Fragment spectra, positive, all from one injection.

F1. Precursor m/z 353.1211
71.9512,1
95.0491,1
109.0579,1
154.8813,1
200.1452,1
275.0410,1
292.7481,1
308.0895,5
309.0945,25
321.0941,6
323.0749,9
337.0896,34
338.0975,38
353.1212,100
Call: Losses from the precursor: CH4O to 321.0941. Tentative formulas, best first: C15H22NaO8+, score 0.38; C21H21O3S+, score 0.21. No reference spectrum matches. Collision energy 27.5.

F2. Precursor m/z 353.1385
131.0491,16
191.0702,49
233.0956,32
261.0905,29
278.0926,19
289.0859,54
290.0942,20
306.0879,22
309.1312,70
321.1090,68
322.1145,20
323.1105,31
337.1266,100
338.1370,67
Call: Ion formula probably C21H21O5+. Collision energy 27.5.

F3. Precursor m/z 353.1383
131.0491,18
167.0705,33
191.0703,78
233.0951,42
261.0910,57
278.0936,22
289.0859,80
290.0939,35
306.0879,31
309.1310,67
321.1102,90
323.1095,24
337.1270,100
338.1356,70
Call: Ion formula probably C21H21O5+. Collision energy 27.5.

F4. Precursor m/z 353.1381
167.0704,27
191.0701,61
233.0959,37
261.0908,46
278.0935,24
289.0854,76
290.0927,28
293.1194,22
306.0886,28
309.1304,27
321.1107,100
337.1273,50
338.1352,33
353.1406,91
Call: The ion is C21H21O5+. Collision energy 27.5.
Peaks: 353.1406 = C21H21O5+ precursor | 306.0886 = C19H14O4+• | 289.0854 = C19H13O3+ loss of C2H8O2 | 278.0935 = C18H14O3+• | 261.0908 = C18H13O2+ loss of C3H8O3 | 233.0959 = C17H13O+ loss of C4H8O4 | 191.0701 = C11H11O3+ loss of C10H10O2 | 167.0704 = C9H11O3+ loss of C12H10O2

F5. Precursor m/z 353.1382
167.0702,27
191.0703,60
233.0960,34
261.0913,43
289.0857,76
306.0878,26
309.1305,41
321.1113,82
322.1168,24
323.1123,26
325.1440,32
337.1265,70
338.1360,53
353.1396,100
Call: Ion formula probably C21H21O5+. Collision energy 27.5.
Peaks: 353.1396 = C21H21O5+ precursor | 325.1440 = C20H21O4+ loss of CO | 321.1113 = C20H17O4+ loss of CH4O | 306.0878 = C19H14O4+• | 289.0857 = C19H13O3+ loss of C2H8O2 | 261.0913 = C18H13O2+ loss of C3H8O3 | 233.0960 = C17H13O+ loss of C4H8O4 | 191.0703 = C11H11O3+ loss of C10H10O2 | 167.0702 = C9H11O3+ loss of C12H10O2

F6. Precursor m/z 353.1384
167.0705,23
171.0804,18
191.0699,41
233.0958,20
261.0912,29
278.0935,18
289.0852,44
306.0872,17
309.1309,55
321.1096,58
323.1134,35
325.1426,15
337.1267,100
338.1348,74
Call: Ion formula probably C21H21O5+. Collision energy 27.5.

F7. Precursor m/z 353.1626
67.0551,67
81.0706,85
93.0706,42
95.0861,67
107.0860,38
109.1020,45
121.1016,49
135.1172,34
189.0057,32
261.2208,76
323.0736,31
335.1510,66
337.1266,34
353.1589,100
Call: By mass alone: 135.1172 C10H15+, 121.1016 C9H13+, 107.0860 C8H11+, 95.0861 C7H11+, 93.0706 C7H9+, 81.0706 C6H9+. No confident formula. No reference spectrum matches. Collision energy 27.5.

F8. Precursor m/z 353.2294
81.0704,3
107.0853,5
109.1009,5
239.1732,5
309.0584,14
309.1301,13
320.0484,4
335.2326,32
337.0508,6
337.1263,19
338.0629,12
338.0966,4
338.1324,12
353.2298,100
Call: By mass alone: 109.1009 C8H13+, 107.0853 C8H11+, 81.0704 C6H9+. No confident formula. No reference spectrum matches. Collision energy 27.5.

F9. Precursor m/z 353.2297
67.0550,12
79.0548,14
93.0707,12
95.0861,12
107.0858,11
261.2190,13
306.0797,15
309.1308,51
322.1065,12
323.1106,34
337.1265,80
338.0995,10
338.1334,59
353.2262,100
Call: By mass alone: 107.0858 C8H11+, 95.0861 C7H11+, 79.0548 C6H7+. No confident formula. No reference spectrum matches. Collision energy 27.5.

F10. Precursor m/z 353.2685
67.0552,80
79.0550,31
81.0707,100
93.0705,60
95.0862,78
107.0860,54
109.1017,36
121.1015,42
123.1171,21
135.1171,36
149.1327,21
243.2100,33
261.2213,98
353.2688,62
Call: Tentatively the lipid MG 18:3 (C21H36O4, [M+H]+). Collision energy 27.5.
Peaks: 353.2688 = C21H37O4+ precursor | 261.2213 = C18H29O+ loss of C3H8O3 | 243.2100 = C18H27+ loss of C3H10O4 | 149.1327 = C11H17+ | 135.1171 = C10H15+ | 123.1171 = C9H15+ | 121.1015 = C9H13+ | 109.1017 = C8H13+ | 107.0860 = C8H11+ | 95.0862 = C7H11+ | 93.0705 = C7H9+ | 81.0707 = C6H9+ | 79.0550 = C6H7+ | 67.0552 = C5H7+

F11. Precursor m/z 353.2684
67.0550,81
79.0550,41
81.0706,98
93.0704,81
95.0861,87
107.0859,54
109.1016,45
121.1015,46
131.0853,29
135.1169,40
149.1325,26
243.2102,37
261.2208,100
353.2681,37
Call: Tentatively the lipid MG 18:3 (C21H36O4, [M+H]+). Collision energy 27.5.
Peaks: 353.2681 = C21H37O4+ precursor | 261.2208 = C18H29O+ loss of C3H8O3 | 243.2102 = C18H27+ loss of C3H10O4 | 149.1325 = C11H17+ | 135.1169 = C10H15+ | 131.0853 = C10H11+ | 121.1015 = C9H13+ | 109.1016 = C8H13+ | 107.0859 = C8H11+ | 95.0861 = C7H11+ | 93.0704 = C7H9+ | 81.0706 = C6H9+ | 79.0550 = C6H7+ | 67.0550 = C5H7+

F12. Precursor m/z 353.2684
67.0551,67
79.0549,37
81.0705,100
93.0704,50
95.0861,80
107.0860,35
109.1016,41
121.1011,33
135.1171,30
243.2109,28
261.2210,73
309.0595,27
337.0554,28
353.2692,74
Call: Tentatively the lipid MG 18:3 (C21H36O4, [M+H]+). Collision energy 27.5.
Peaks: 353.2692 = C21H37O4+ precursor | 261.2210 = C18H29O+ loss of C3H8O3 | 243.2109 = C18H27+ loss of C3H10O4 | 135.1171 = C10H15+ | 121.1011 = C9H13+ | 109.1016 = C8H13+ | 107.0860 = C8H11+ | 95.0861 = C7H11+ | 93.0704 = C7H9+ | 81.0705 = C6H9+ | 79.0549 = C6H7+ | 67.0551 = C5H7+

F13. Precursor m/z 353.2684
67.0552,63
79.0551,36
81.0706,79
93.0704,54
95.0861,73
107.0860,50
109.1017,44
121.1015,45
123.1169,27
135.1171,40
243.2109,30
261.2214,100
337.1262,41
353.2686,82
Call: Tentatively the lipid MG 18:3 (C21H36O4, [M+H]+). Collision energy 27.5.
Peaks: 353.2686 = C21H37O4+ precursor | 261.2214 = C18H29O+ loss of C3H8O3 | 243.2109 = C18H27+ loss of C3H10O4 | 135.1171 = C10H15+ | 123.1169 = C9H15+ | 121.1015 = C9H13+ | 109.1017 = C8H13+ | 107.0860 = C8H11+ | 95.0861 = C7H11+ | 93.0704 = C7H9+ | 81.0706 = C6H9+ | 79.0551 = C6H7+ | 67.0552 = C5H7+

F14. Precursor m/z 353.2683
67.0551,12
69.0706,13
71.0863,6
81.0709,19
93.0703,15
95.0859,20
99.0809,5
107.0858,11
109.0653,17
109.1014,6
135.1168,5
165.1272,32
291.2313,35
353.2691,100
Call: Ion C21H37O4+, likely [M+H]+ of C21H36O4; structure open. Collision energy 27.5.
Peaks: 353.2691 = C21H37O4+ precursor | 291.2313 = C19H31O2+ loss of C2H6O2 | 165.1272 = C11H17O+ loss of C10H20O3 | 135.1168 = C10H15+ | 109.1014 = C8H13+ | 109.0653 = C7H9O+ | 107.0858 = C8H11+ | 99.0809 = C6H11O+ | 95.0859 = C7H11+ | 93.0703 = C7H9+ | 81.0709 = C6H9+ | 71.0863 = C5H11+ | 69.0706 = C5H9+ | 67.0551 = C5H7+
Structure candidates for C21H36O4 [M+H]+, most likely first: CCCCCc1cc(C)c(CCCCCCCCC(=O)OCCO)o1 (in silico) 0.10 | CCCCc1oc(CCCCCCCCC(=O)OCCO)c(C)c1C (in silico) 0.03 | something else 0.87

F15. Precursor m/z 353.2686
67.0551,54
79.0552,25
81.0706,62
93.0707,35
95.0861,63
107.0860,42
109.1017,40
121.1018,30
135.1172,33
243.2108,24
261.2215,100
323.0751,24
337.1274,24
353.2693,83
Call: Tentatively the lipid MG 18:3 (C21H36O4, [M+H]+). Collision energy 27.5.
Peaks: 353.2693 = C21H37O4+ precursor | 261.2215 = C18H29O+ loss of C3H8O3 | 243.2108 = C18H27+ loss of C3H10O4 | 135.1172 = C10H15+ | 121.1018 = C9H13+ | 109.1017 = C8H13+ | 107.0860 = C8H11+ | 95.0861 = C7H11+ | 93.0707 = C7H9+ | 81.0706 = C6H9+ | 79.0552 = C6H7+ | 67.0551 = C5H7+

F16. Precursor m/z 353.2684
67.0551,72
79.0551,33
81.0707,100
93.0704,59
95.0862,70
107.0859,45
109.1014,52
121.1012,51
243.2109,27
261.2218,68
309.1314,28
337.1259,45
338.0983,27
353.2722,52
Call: By mass alone: 121.1012 C9H13+, 109.1014 C8H13+, 107.0859 C8H11+, 95.0862 C7H11+, 93.0704 C7H9+. No confident formula. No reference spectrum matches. Collision energy 27.5.

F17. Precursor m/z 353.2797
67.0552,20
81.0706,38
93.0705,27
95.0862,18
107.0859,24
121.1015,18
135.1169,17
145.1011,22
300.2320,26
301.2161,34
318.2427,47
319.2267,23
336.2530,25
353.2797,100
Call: Losses from the precursor: NH3 to 336.2530, H2O + NH3 to 318.2427. By mass alone: 145.1011 C11H13+, 135.1169 C10H15+, 121.1015 C9H13+, 107.0859 C8H11+, 95.0862 C7H11+, 93.0705 C7H9+, 81.0706 C6H9+. No confident formula. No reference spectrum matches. Collision energy 27.5.

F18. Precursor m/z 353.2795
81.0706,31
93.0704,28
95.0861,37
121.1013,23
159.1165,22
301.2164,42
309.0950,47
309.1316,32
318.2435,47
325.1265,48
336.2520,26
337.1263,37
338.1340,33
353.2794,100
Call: Ion formula probably C20H37N2O3+. Collision energy 27.5.
Peaks: 353.2794 = C20H37N2O3+ precursor | 318.2435 = C20H32NO2+ loss of H2O + NH3 | 159.1165 = C12H15+ loss of C8H22N2O3 | 121.1013 = C9H13+ | 95.0861 = C7H11+ | 93.0704 = C7H9+ | 81.0706 = C6H9+

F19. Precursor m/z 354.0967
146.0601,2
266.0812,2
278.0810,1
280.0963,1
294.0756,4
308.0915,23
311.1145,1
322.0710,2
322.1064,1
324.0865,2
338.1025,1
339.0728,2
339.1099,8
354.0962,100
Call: Ion C19H16NO6+, likely [M+H]+ of C19H15NO6; structure open. Collision energy 27.5.
Peaks: 354.0962 = C19H16NO6+ precursor | 324.0865 = C18H14NO5+ loss of CH2O | 322.0710 = C18H12NO5+ loss of CH4O | 308.0915 = C18H14NO4+ loss of CH2O2 | 294.0756 = C17H12NO4+ loss of C2H4O2 | 266.0812 = C16H12NO3+ loss of C3H4O3 | 146.0601 = C9H8NO+

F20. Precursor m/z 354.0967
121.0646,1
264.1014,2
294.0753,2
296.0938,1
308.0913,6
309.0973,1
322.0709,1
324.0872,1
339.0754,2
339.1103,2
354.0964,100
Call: Ion C19H16NO6+, likely [M+H]+ of C19H15NO6; structure open. Collision energy 27.5.
Peaks: 354.0964 = C19H16NO6+ precursor | 339.0754 = C18H13NO6+• | 324.0872 = C18H14NO5+ loss of CH2O | 322.0709 = C18H12NO5+ loss of CH4O | 308.0913 = C18H14NO4+ loss of CH2O2 | 294.0753 = C17H12NO4+ loss of C2H4O2 | 264.1014 = C17H14NO2+ loss of C2H2O4 | 121.0646 = C8H9O+

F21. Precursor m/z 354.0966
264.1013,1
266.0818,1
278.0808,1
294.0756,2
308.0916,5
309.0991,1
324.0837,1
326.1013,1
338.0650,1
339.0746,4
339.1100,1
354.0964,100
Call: Ion C19H16NO6+, likely [M+H]+ of C19H15NO6; structure open. Collision energy 27.5.
Peaks: 354.0964 = C19H16NO6+ precursor | 339.0746 = C18H13NO6+• | 338.0650 = C18H12NO6+ loss of CH4 | 326.1013 = C18H16NO5+ loss of CO | 308.0916 = C18H14NO4+ loss of CH2O2 | 294.0756 = C17H12NO4+ loss of C2H4O2 | 278.0808 = C17H12NO3+ loss of C2H4O3 | 266.0818 = C16H12NO3+ loss of C3H4O3 | 264.1013 = C17H14NO2+ loss of C2H2O4

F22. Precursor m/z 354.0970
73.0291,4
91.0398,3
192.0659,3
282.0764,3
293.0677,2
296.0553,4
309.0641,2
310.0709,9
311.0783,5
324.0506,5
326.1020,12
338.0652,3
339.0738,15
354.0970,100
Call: Ion C19H16NO6+, likely [M+H]+ of C19H15NO6; structure open. Collision energy 27.5.
Peaks: 354.0970 = C19H16NO6+ precursor | 339.0738 = C18H13NO6+• | 338.0652 = C18H12NO6+ loss of CH4 | 326.1020 = C18H16NO5+ loss of CO | 324.0506 = C17H10NO6+ loss of C2H6 | 311.0783 = C17H13NO5+• | 310.0709 = C17H12NO5+ loss of C2H4O | 309.0641 = C17H11NO5+• | 296.0553 = C16H10NO5+ loss of C3H6O | 293.0677 = C17H11NO4+• | 282.0764 = C16H12NO4+ loss of C3H4O2 | 192.0659 = C10H10NO3+ loss of C9H6O3 | 91.0398 = C3H7O3+ | 73.0291 = C3H5O2+

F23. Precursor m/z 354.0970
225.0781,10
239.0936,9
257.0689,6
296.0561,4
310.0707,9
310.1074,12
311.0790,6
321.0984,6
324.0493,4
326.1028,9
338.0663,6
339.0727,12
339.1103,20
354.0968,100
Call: Ion C19H16NO6+, likely [M+H]+ of C19H15NO6; structure open. Collision energy 27.5.
Peaks: 354.0968 = C19H16NO6+ precursor | 339.0727 = C18H13NO6+• | 338.0663 = C18H12NO6+ loss of CH4 | 326.1028 = C18H16NO5+ loss of CO | 324.0493 = C17H10NO6+ loss of C2H6 | 311.0790 = C17H13NO5+• | 310.1074 = C18H16NO4+ loss of CO2 | 310.0707 = C17H12NO5+ loss of C2H4O | 296.0561 = C16H10NO5+ loss of C3H6O | 257.0689 = C14H11NO4+• | 239.0936 = C15H13NO2+• | 225.0781 = C14H11NO2+•

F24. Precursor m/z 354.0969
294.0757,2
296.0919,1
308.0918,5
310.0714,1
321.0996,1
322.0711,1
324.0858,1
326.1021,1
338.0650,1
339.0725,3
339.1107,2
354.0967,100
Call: Ion C19H16NO6+, likely [M+H]+ of C19H15NO6; structure open. Collision energy 27.5.
Peaks: 354.0967 = C19H16NO6+ precursor | 338.0650 = C18H12NO6+ loss of CH4 | 326.1021 = C18H16NO5+ loss of CO | 324.0858 = C18H14NO5+ loss of CH2O | 322.0711 = C18H12NO5+ loss of CH4O | 310.0714 = C17H12NO5+ loss of C2H4O | 308.0918 = C18H14NO4+ loss of CH2O2 | 296.0919 = C17H14NO4+ loss of C2H2O2 | 294.0757 = C17H12NO4+ loss of C2H4O2

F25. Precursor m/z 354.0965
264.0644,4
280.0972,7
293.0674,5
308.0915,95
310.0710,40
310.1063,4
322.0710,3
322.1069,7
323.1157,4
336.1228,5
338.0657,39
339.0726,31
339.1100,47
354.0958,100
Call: Ion formula probably C19H16NO6+. Collision energy 27.5.
Peaks: 354.0958 = C19H16NO6+ precursor | 339.0726 = C18H13NO6+• | 338.0657 = C18H12NO6+ loss of CH4 | 310.1063 = C18H16NO4+ loss of CO2 | 310.0710 = C17H12NO5+ loss of C2H4O | 308.0915 = C18H14NO4+ loss of CH2O2 | 280.0972 = C17H14NO3+ loss of C2H2O3
Structure candidates for C19H15NO6 [M+H]+, most likely first: CC(=O)Oc1ccc(CC(C(=O)O)N2C(=O)c3ccccc3C2=O)cc1 0.10 | something else 0.90

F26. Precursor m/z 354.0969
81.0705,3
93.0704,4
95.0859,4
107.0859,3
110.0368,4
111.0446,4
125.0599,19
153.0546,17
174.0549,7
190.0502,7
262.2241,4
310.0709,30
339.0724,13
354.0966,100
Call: Ion formula probably C19H16NO6+. Collision energy 27.5.
Peaks: 354.0966 = C19H16NO6+ precursor | 310.0709 = C17H12NO5+ loss of C2H4O | 190.0502 = C10H8NO3+ loss of C9H8O3 | 174.0549 = C10H8NO2+ loss of C9H8O4 | 153.0546 = C8H9O3+ | 125.0599 = C7H9O2+ | 111.0446 = C6H7O2+ | 110.0368 = C6H6O2+• | 93.0704 = C7H9+ | 81.0705 = C6H9+

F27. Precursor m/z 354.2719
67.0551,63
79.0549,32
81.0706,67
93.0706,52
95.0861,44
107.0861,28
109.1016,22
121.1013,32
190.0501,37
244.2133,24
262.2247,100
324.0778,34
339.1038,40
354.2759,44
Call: By mass alone: 121.1013 C9H13+, 109.1016 C8H13+, 107.0861 C8H11+, 95.0861 C7H11+, 93.0706 C7H9+, 79.0549 C6H7+. No confident formula. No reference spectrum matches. Collision energy 27.5.

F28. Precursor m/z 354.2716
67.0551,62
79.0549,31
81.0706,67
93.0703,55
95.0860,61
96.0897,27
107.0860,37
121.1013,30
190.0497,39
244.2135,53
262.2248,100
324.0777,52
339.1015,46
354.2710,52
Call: By mass alone: 121.1013 C9H13+, 107.0860 C8H11+, 95.0860 C7H11+, 93.0703 C7H9+, 81.0706 C6H9+, 79.0549 C6H7+. No confident formula. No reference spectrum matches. Collision energy 27.5.

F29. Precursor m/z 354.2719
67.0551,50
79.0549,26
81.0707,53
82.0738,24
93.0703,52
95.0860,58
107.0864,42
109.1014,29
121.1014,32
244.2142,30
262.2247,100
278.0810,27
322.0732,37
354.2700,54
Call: By mass alone: 121.1014 C9H13+, 109.1014 C8H13+, 95.0860 C7H11+, 93.0703 C7H9+, 79.0549 C6H7+. No confident formula. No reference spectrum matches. Collision energy 27.5.

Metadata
Study organism: Coptis chinensis
Acquired on: Q Exactive
Data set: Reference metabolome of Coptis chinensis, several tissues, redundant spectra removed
